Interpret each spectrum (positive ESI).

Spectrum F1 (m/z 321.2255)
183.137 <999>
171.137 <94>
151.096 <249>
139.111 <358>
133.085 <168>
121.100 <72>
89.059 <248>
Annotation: C16H33O6+; most likely C16H32O6 as [M+H]+. No structure assigned. (p = 0.96). It comes off at 7.9 min.
Assigned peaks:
171.137 C10H19O2+
151.096 C6H15O4+
139.111 C9H15O+
133.085 C6H13O3+
121.100 C9H13+
89.059 C4H9O2+

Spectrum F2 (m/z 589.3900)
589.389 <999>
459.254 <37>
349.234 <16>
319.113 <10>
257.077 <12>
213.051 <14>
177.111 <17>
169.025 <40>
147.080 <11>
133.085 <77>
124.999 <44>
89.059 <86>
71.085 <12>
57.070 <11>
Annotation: Ion formula probably C29H58NaO10+. Class: Carboxylic acids and derivatives. (p = 0.60). It comes off at 8.9 min.
Assigned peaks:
589.389 precursor
459.254 C21H40NaO9+
177.111 C8H17O4+
133.085 C6H13O3+
89.059 C4H9O2+
71.085 C5H11+
57.070 C4H9+
Possible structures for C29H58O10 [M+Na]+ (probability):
CCCCCCCCCCCCCOCCOCCOCCOCCOCCOCCOCCOCC(=O)O (0.44)
other (0.56)

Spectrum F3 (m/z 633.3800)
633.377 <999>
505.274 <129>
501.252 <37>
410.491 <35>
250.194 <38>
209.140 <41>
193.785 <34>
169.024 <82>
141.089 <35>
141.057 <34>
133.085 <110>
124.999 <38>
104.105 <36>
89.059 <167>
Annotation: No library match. No formula scored well. Small ions: 133.085 C6H13O3+, 89.059 C4H9O2+. Possible markers: 133.085 (polyethylene glycol unit), 89.059 (polyethylene glycol unit). It comes off at 9.0 min.

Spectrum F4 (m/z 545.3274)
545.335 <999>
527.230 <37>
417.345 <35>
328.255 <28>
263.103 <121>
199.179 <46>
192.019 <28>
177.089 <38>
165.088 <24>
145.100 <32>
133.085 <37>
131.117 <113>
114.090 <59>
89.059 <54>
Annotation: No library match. No formula scored well. Small ions: 145.100 C11H13+, 133.085 C6H13O3+, 131.117 C6H15N2O+, 114.090 C6H12NO+, 89.059 C4H9O2+. Possible markers: 133.085 (polyethylene glycol unit), 89.059 (polyethylene glycol unit). It comes off at 7.5 min.

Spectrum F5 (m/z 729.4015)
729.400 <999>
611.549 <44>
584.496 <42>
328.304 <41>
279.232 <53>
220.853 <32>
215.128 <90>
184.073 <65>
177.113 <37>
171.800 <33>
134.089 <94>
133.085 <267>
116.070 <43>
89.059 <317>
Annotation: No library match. No formula scored well. Small ions: 133.085 C6H13O3+, 116.070 C5H10NO2+, 89.059 C4H9O2+. Possible markers: 133.085 (polyethylene glycol unit), 89.059 (polyethylene glycol unit). It comes off at 8.4 min.

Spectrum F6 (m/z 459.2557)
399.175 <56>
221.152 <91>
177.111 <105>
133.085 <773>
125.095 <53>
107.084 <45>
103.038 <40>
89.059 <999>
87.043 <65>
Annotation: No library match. No formula scored well. Small ions: 133.085 C6H13O3+, 89.059 C4H9O2+, 87.043 C4H7O2+. Possible markers: 133.085 (polyethylene glycol unit), 89.059 (polyethylene glycol unit). It comes off at 7.6 min.

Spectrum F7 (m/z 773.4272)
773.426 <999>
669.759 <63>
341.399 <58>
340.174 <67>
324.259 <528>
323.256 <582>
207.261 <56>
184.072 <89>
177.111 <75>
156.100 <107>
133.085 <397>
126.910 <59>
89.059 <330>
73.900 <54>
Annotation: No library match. No formula scored well. Small ions: 156.100 C8H14NO2+, 133.085 C6H13O3+, 89.059 C4H9O2+. Possible markers: 133.085 (polyethylene glycol unit), 89.059 (polyethylene glycol unit). It comes off at 8.4 min.

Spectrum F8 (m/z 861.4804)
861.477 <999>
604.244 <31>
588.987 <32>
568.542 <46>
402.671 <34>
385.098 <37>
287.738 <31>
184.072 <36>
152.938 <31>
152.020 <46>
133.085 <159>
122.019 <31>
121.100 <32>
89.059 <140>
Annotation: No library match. No formula scored well. Small ions: 133.085 C6H13O3+, 121.100 C9H13+, 89.059 C4H9O2+. Possible markers: 133.085 (polyethylene glycol unit), 89.059 (polyethylene glycol unit). It comes off at 8.4 min.

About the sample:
Source given for the study: environmental samples
Acquired on: LTQ Orbitrap Elite
Material: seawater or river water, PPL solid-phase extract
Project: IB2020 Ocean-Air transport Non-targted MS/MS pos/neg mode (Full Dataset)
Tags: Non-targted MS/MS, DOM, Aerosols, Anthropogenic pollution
